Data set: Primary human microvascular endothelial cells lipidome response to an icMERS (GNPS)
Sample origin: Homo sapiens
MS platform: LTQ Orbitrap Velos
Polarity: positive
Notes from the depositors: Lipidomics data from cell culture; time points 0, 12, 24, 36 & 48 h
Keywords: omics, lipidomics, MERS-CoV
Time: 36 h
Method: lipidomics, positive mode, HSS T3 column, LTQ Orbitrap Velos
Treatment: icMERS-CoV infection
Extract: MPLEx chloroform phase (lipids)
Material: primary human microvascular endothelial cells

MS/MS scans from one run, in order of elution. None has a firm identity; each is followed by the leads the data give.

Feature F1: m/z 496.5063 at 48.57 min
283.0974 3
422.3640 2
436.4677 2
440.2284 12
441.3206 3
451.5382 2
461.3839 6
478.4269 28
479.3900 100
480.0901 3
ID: Best ion formula, uncertain: C32H66NO2+. A better scan would help confirm this. Some main peaks are unassigned, so the spectrum may be mixed.

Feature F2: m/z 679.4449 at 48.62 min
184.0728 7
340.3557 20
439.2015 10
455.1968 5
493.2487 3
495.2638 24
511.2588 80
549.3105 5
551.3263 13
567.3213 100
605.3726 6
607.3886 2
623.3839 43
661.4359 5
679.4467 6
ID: Mass differences fit C4H8 to 623.3839. Formula candidates: C32H63N4O11+ (100% of fragment height). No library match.

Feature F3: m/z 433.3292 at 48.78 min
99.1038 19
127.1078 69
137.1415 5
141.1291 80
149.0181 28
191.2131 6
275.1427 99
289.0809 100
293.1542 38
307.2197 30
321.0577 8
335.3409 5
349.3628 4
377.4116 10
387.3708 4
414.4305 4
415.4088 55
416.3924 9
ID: Ion formula C27H45O4+; adduct and structure open. A better scan would help confirm this. Some main peaks are unassigned, so the spectrum may be mixed.

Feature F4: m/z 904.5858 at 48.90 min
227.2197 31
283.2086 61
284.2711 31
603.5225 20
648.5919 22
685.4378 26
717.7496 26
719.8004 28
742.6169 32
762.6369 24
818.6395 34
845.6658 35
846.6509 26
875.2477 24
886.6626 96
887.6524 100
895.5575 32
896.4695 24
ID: Best ion formula, uncertain: C47H87NO13P+. Some main peaks are unassigned, so the spectrum may be mixed.

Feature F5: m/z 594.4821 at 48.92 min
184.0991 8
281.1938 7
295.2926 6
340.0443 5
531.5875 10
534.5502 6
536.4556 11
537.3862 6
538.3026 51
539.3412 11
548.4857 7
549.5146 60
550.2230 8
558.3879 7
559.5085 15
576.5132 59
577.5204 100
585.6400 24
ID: Ion formula C32H69NO6P+; adduct and structure open. A better scan would help confirm this. Some main peaks are unassigned, so the spectrum may be mixed.

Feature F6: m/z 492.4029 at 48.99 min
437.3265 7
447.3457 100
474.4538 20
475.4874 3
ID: Mass differences fit C2H7N to 447.3457. Formula candidates: C30H54NO4+ (47% of fragment height). Top candidate: [M+H]+ of C30H53NO4. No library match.

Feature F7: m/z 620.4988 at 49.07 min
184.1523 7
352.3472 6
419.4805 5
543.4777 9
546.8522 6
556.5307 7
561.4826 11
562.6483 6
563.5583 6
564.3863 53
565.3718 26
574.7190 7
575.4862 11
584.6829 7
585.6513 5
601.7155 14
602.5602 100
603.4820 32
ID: Ion formula C34H71NO6P+; adduct and structure open. A better scan would help confirm this.

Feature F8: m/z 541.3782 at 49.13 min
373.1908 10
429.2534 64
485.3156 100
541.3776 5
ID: Best ion formula, uncertain: C34H54O3P+. (p = 0.52).
Assigned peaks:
  m/z 541.3776 precursor
  m/z 485.3156 C30H46O3P+ (loss of C4H8)
  m/z 429.2534 C26H38O3P+
  m/z 373.1908 C22H30O3P+

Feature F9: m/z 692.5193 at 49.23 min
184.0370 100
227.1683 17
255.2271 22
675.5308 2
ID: Likely formula C37H74NO8P ([M+H]+, ion C37H75NO8P+). Likely class: Glycerophospholipids. A better scan would help confirm this. (p = 0.85).
Assigned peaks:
  m/z 184.0370 C4H11NO5P+

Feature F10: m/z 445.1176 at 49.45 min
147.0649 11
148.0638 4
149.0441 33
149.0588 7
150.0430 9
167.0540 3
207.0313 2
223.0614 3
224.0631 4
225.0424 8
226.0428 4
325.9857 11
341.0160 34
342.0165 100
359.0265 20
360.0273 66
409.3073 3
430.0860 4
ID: Likely siloxane background ion. A better scan would help confirm this. (p = 0.93)

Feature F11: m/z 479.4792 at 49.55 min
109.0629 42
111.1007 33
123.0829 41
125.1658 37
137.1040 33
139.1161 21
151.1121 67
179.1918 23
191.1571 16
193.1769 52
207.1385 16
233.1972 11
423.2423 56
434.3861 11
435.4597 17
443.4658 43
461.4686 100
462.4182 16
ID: Best ion formula, uncertain: C32H63O2+. Some main peaks are unassigned, so the spectrum may be mixed.

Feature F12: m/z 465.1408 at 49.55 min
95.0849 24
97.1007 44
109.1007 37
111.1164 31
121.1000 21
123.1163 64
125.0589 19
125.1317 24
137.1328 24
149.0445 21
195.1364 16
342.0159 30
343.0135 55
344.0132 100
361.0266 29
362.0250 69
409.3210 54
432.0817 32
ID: Small ions: 137.1328 C10H17+, 125.1317 C9H17+, 123.1163 C9H15+, 121.1000 C9H13+, 111.1164 C8H15+, 109.1007 C8H13+, 97.1007 C7H13+, 95.0849 C7H11+. No formula scored well. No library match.

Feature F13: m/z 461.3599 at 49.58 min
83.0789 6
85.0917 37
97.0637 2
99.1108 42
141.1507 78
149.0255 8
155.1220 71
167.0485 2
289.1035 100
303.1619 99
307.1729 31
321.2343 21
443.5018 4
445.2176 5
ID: Best ion formula, uncertain: C29H49O4+. A better scan would help confirm this. Some main peaks are unassigned, so the spectrum may be mixed.

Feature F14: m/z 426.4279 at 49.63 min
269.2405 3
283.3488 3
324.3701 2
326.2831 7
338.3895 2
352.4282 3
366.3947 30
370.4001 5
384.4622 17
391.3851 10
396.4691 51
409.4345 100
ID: Best ion formula, uncertain: C27H56NO2+. A better scan would help confirm this. Some main peaks are unassigned, so the spectrum may be mixed.

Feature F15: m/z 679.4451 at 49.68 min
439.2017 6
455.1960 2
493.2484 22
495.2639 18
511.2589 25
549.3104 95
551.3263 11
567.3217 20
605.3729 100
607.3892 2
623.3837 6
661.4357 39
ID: Mass differences fit H2O to 661.4357. Formula candidates: C42H64O5P+ (100% of fragment height); C49H59O2+ (100% of fragment height); C32H63N4O11+ (100% of fragment height). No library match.

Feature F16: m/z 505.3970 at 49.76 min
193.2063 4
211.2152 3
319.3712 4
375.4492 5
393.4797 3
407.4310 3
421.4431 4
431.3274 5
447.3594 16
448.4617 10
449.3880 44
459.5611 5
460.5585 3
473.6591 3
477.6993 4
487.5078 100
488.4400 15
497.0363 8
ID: Best ion formula, uncertain: C30H53N2O4+. A better scan would help confirm this.

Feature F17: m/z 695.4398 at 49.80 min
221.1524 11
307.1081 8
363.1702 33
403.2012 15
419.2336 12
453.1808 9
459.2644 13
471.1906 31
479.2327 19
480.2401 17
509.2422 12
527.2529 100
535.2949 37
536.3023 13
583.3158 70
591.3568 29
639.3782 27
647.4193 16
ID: Best ion formula, uncertain: C42H64O6P+. (p = 0.53).
Assigned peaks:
  m/z 647.4193 C41H60O4P+ (loss of CH4O2)
  m/z 639.3782 C38H56O6P+ (loss of C4H8)
  m/z 591.3568 C37H52O4P+
  m/z 583.3158 C34H48O6P+
  m/z 536.3023 C33H45O4P+•
  m/z 535.2949 C33H44O4P+
  m/z 527.2529 C30H40O6P+
  m/z 509.2422 C30H38O5P+
  m/z 480.2401 C29H37O4P+•
  m/z 479.2327 C29H36O4P+
  m/z 471.1906 C26H32O6P+
  m/z 459.2644 C27H40O4P+
  m/z 453.1808 C26H30O5P+
  m/z 419.2336 C24H36O4P+
  m/z 403.2012 C23H32O4P+
  m/z 363.1702 C20H28O4P+
  m/z 307.1081 C16H20O4P+
  m/z 221.1524 C14H21O2+

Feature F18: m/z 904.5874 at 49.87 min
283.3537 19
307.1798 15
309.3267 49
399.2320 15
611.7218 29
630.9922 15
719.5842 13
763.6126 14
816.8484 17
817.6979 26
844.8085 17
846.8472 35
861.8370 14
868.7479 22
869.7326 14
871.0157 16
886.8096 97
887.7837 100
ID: Best ion formula, uncertain: C47H87NO13P+. Some main peaks are unassigned, so the spectrum may be mixed.

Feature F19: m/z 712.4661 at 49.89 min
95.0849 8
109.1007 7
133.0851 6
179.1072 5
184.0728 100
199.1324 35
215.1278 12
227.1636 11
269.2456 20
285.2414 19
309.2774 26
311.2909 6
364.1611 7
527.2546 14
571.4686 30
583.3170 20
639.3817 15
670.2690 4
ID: Small ions: 109.1007 C8H13+, 95.0849 C7H11+. No formula scored well. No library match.

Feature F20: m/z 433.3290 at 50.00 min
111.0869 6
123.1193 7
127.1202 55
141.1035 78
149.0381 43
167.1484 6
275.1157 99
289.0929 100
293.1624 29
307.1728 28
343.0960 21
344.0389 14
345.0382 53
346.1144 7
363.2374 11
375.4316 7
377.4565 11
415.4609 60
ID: Best ion formula, uncertain: C27H45O4+. A better scan would help confirm this.

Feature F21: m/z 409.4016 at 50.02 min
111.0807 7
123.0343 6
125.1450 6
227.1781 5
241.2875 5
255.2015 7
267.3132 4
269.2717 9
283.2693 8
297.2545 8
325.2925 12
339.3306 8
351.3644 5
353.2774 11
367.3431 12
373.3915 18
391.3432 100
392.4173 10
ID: Ion formula C27H53O2+; adduct and structure open. A better scan would help confirm this. Some main peaks are unassigned, so the spectrum may be mixed.

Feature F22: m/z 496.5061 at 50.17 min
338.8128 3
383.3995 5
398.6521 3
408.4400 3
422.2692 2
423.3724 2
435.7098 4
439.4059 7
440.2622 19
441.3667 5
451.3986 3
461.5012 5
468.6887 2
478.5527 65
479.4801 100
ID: Best ion formula, uncertain: C32H66NO2+. (p = 0.83).
Assigned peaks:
  m/z 479.4801 C32H63O2+ (loss of NH3)

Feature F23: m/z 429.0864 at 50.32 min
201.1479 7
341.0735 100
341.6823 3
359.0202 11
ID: Likely siloxane background ion. A better scan would help confirm this. (p = 0.93)

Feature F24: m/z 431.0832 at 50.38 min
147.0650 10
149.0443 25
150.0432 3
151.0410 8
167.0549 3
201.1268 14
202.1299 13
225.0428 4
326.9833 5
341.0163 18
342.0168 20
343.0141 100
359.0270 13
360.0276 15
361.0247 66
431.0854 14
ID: Likely metal adduct ion. (p = 0.54)

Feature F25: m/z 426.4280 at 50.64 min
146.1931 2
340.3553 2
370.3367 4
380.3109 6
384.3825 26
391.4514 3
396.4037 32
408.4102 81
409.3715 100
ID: Best ion formula, uncertain: C27H56NO2+. A better scan would help confirm this. Some main peaks are unassigned, so the spectrum may be mixed.
